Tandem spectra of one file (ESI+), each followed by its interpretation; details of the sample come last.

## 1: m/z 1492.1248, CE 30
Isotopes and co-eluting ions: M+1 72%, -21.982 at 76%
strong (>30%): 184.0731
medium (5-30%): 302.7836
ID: Likely the lipid PC 33:1 (C41H80NO8P, [2M+H]+). Another ion of the same compound would help confirm this. (p = 0.71). Retention time: 708 s.

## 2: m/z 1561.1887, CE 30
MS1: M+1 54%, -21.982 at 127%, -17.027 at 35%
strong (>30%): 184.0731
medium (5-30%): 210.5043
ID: Tentative composition C86H168N3O16P2+. Retention time: 709 s.

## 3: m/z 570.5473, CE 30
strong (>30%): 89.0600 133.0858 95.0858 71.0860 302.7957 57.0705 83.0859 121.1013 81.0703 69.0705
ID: No confident match or formula. Retention time: 711 s.

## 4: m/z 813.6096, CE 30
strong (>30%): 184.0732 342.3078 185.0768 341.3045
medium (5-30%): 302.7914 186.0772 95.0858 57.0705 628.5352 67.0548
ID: Tentative composition C45H86N2O8P+. The spectrum may be mixed. Retention time: 711 s.

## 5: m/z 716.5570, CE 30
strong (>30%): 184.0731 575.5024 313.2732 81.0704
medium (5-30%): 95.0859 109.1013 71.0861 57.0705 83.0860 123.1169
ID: Likely formula C40H78NO7P ([M+H]+, ion C40H79NO7P+). (p = 0.74) The spectrum may be mixed. Retention time: 711 s.

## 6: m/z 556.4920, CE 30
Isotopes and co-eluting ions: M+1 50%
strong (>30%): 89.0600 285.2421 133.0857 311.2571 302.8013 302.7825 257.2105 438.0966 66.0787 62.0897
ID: Not annotated. Retention time: 712 s.

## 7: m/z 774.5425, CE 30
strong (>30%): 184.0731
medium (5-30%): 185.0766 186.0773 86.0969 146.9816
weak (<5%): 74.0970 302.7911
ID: Tentative composition C45H77NO7P+. Likely class: Glycerophospholipids. This scan alone may not settle the call. (p = 0.80) The spectrum may be mixed. Retention time: 712 s.

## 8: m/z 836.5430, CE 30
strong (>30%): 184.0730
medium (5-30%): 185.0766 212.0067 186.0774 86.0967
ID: Likely formula C46H78NO10P ([M+H]+, ion C46H79NO10P+). Likely class: Glycerophospholipids. (p = 0.85) The spectrum may be mixed. Retention time: 714 s.

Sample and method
Acquired on: Thermo Q Exactive HF-X Orbitrap
Run type: pooled QC
Method: data-dependent MS2, positive mode
Sample metadata: chromatography: Reversed phase; Thermo Accucore C30 (150 x 2.1mm,2.6um); material: Hep3B Cells
Title: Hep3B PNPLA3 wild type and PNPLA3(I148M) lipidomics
